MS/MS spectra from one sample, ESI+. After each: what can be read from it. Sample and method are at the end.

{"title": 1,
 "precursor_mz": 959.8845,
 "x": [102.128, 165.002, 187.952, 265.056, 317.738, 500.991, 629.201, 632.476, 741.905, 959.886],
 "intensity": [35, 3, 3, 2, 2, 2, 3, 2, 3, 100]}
Tentative composition C61H116NO6+. The selected precursor is its M+1 isotope peak. (p = 0.69). RT 12.4 min. CE 21.

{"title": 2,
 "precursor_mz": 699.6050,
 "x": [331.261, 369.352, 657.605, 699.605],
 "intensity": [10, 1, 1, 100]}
Probably CE 20:2, C47H80O2, as [M+Na]+. This ion alone may not settle the call. (p = 0.82). RT 12.4 min. CE 21.
Annotated peaks: 331.261 = C20H36NaO2+ | 369.352 = C27H45+ | 699.605 = C47H80NaO2+ (precursor)

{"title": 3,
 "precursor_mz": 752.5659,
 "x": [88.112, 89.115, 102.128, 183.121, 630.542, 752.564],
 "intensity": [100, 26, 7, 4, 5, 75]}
Ranked ion formulas (unconfirmed): C43H78NO9+ (53% of fragment height). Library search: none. RT 12.4 min. CE 21.

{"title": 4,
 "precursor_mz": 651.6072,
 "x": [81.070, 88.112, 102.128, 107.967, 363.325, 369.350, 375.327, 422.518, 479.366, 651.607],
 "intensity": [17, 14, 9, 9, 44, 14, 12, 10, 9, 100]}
Tentative composition C45H79O2+. RT 12.4 min. CE 21.

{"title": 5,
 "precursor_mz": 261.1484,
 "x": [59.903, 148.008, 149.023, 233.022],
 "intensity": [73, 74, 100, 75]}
Tentative composition C16H21O3+. RT 12.5 min. CE 21.

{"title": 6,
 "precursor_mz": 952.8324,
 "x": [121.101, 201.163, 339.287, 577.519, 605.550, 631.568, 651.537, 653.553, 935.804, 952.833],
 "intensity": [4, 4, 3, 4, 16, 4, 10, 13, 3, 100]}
The ion is C61H110NO6+. RT 12.4 min. CE 21.

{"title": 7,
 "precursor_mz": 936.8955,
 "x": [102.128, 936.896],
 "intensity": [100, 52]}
Tentative composition C59H118NO6+. (p = 0.71). RT 12.5 min. CE 21.

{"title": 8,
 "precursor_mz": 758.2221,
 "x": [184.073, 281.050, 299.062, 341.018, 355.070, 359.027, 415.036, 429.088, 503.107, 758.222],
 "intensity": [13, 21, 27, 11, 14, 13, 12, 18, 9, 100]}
Formula: undetermined. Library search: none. RT 12.4 min. CE 21.

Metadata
Organism or sample type: Homo sapiens; human cytomegalovirus
MS platform: Thermo Orbitrap Exploris 240
Dose: 100 ug/mL
Material: cultured primary fibroblast cells
Time: 72 hours post infection
Method: positive mode, reversed phase C18
Strain: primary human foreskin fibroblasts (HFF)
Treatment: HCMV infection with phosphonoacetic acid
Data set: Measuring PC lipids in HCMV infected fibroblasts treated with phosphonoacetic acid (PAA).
